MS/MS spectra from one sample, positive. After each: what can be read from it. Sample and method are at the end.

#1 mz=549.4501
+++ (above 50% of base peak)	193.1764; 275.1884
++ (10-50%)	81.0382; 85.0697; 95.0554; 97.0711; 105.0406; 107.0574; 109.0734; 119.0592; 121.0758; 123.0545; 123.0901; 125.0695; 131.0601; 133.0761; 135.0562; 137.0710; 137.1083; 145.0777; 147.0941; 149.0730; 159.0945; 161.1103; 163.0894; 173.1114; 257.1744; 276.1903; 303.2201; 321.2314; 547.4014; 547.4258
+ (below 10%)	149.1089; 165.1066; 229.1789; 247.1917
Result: Low-mass fragments fit 137.0710 C7H9N2O+, 133.0761 C8H9N2+, 131.0601 C8H7N2+, 121.0758 C7H9N2+. RT 6.1 min.

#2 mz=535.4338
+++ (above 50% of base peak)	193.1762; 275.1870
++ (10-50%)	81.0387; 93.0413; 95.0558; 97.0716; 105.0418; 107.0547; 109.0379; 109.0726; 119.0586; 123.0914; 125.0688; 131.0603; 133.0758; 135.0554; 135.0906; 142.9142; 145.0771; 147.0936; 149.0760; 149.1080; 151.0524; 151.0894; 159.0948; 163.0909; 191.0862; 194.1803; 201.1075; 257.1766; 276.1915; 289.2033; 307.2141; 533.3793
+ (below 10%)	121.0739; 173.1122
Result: Low-mass fragments fit 133.0758 C8H9N2+, 131.0603 C8H7N2+, 123.0914 C7H11N2+. RT 5.8 min.

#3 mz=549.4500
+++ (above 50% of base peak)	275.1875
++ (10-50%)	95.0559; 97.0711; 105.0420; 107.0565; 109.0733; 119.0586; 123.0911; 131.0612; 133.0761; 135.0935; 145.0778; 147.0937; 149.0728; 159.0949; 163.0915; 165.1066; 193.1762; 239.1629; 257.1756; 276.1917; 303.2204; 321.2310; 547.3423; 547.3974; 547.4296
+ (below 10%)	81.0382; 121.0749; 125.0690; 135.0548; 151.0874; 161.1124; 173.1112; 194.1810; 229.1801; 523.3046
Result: Low-mass fragments fit 133.0761 C8H9N2+, 123.0911 C7H11N2+. RT 6.1 min.

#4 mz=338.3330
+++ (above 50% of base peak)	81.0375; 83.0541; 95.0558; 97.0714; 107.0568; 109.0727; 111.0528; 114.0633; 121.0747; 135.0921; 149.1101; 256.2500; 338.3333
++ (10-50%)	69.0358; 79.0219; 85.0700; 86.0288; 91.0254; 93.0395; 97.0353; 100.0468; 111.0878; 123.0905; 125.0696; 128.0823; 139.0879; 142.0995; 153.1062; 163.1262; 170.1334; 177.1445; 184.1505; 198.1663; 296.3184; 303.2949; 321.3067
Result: Precursor loses NH3 to 321.3067, H2O + NH3 to 303.2949. Low-mass fragments fit 135.0921 C8H11N2+. RT 5.9 min.

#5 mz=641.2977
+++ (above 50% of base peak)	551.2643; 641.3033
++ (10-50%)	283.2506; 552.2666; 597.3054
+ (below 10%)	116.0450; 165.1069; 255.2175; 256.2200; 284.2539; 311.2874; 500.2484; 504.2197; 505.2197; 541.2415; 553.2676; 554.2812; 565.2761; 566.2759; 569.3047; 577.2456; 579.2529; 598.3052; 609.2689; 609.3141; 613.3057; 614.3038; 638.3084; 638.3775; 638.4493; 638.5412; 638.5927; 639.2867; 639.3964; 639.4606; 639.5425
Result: Precursor loses CH4O to 609.2689, CO2 to 597.3054. RT 5.8 min.

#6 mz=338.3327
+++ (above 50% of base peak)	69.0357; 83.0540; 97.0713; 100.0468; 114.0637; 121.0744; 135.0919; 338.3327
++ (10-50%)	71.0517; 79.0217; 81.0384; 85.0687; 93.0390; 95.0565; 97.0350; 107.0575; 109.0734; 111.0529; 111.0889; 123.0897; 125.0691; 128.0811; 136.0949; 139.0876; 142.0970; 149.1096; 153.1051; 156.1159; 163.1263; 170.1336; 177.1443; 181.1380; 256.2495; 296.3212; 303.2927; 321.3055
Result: Precursor loses NH3 to 321.3055, C2H2O to 296.3212. Low-mass fragments fit 135.0919 C8H11N2+. RT 5.9 min.

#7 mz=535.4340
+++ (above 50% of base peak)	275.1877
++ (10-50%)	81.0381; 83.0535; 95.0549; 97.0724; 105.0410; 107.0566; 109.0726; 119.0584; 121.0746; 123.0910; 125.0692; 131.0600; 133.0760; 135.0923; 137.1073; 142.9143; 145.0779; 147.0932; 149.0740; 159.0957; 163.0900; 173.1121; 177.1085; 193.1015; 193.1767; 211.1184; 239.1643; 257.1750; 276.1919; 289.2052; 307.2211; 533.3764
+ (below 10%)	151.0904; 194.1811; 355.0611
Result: Low-mass fragments fit 137.1073 C8H13N2+, 133.0760 C8H9N2+, 131.0600 C8H7N2+. RT 5.8 min.

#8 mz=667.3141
+++ (above 50% of base peak)	580.3038
++ (10-50%)	479.2434; 579.2950 [C35H39N4O4+ (loss of C3H4O3)]; 581.3058; 607.2910 [C36H39N4O5+ (loss of C2H4O2)]; 635.2853 [C37H39N4O6+ (loss of CH4O)]; 667.3131 [C38H43N4O7+ (precursor)]
+ (below 10%)	283.2518; 311.2824; 480.2431; 521.2893; 565.2794 [C34H37N4O4+]; 566.2835; 575.2672; 576.2723; 582.3074; 608.2930; 636.2894; 664.4263
Result: Likely formula C38H42N4O7 ([M+H]+, ion C38H43N4O7+). A better scan would help confirm this. Confidence 0.78. RT 5.8 min.
Candidates for C38H42N4O7 [M+H]+, with the chance of each: C=Cc1c(C)c2cc3nc(c4c5nc(cc6[nH]c(cc1[nH]2)c(C)c6CC)C(C)=C5C(=O)OC4(O)C(=O)OCC)C(CCC(=O)OCC)C3C: 0.10 | something else: 0.90

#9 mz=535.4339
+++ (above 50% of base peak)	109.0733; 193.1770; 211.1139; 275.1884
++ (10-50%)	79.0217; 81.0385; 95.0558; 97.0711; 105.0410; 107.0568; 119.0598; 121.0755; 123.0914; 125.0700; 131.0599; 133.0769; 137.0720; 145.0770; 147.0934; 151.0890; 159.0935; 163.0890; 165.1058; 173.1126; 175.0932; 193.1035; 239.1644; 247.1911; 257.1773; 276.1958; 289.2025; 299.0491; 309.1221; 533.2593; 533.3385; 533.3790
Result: Low-mass fragments fit 131.0599 C8H7N2+, 123.0914 C7H11N2+, 121.0755 C7H9N2+, 119.0598 C7H7N2+. RT 5.8 min.

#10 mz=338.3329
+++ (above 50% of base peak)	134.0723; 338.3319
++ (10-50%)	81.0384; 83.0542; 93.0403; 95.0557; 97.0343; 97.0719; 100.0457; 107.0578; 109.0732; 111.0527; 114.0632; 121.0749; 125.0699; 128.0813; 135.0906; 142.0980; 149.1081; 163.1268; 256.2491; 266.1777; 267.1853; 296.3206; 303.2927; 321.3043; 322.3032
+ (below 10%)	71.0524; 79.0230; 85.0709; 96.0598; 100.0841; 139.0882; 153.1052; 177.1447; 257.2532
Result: Precursor loses C2H2O to 296.3206. Low-mass fragments fit 128.0813 C5H10N3O+. RT 5.8 min.

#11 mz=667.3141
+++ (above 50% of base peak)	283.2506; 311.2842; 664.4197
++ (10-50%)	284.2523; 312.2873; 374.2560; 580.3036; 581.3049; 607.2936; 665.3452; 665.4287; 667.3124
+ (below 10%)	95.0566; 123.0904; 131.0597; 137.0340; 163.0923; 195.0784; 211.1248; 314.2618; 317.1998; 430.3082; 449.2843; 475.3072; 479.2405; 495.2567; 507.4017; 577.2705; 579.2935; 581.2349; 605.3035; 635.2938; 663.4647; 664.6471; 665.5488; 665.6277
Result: Composition C38H43N4O7+; not identified further. A better scan would help confirm this. RT 5.9 min.

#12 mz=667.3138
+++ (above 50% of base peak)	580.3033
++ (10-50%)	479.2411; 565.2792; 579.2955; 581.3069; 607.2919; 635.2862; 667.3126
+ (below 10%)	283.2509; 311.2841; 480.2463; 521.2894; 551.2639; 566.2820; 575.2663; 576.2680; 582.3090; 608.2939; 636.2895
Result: Tentative composition C38H43N4O7+. A better scan would help confirm this. RT 5.8 min.

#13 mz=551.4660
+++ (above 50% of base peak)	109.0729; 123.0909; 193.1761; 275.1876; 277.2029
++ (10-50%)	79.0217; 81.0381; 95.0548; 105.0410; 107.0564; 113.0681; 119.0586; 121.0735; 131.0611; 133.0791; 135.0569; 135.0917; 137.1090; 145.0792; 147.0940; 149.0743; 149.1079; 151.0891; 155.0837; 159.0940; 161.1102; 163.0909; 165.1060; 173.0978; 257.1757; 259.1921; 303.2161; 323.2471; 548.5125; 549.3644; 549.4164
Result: Low-mass fragments fit 149.1079 C9H13N2+, 135.0917 C8H11N2+. RT 6.2 min.

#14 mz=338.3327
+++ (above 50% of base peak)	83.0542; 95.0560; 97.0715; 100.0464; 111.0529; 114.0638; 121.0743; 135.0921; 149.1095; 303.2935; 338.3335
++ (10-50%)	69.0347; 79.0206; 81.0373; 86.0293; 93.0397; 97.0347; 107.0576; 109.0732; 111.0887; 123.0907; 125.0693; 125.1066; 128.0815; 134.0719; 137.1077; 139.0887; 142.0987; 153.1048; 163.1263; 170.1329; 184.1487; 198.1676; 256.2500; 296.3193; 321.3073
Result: Low-mass fragments fit 137.1077 C8H13N2+, 135.0921 C8H11N2+, 128.0815 C5H10N3O+. RT 5.9 min.

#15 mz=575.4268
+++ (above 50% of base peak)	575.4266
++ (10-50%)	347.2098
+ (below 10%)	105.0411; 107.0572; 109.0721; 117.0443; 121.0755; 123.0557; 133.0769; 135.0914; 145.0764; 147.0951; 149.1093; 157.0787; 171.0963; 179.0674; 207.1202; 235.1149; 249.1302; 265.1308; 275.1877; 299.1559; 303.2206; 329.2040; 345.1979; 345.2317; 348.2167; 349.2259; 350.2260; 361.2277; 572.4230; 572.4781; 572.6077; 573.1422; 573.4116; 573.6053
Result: Low-mass fragments fit 145.0764 C9H9N2+, 135.0914 C8H11N2+, 121.0755 C7H9N2+, 117.0443 C7H5N2+. RT 6.2 min.

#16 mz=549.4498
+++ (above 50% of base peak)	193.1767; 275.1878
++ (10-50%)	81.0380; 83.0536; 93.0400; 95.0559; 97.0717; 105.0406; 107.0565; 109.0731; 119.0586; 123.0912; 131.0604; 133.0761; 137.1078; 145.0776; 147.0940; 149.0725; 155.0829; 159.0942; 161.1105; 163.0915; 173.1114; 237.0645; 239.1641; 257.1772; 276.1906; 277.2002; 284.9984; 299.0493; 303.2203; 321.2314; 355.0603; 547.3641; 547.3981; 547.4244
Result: Low-mass fragments fit 137.1078 C8H13N2+, 133.0761 C8H9N2+, 131.0604 C8H7N2+, 123.0912 C7H11N2+. RT 6.0 min.

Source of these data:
Source: Lyngbya semiplena
Instrument: impact HD
Material: cyanobacterial biomass
Extract: dichloromethane-methanol (2:1)
Setting: Panama
Project: Moorena bouillonii extracts
Tags: Cyanobacterium, Moorena bouillonii
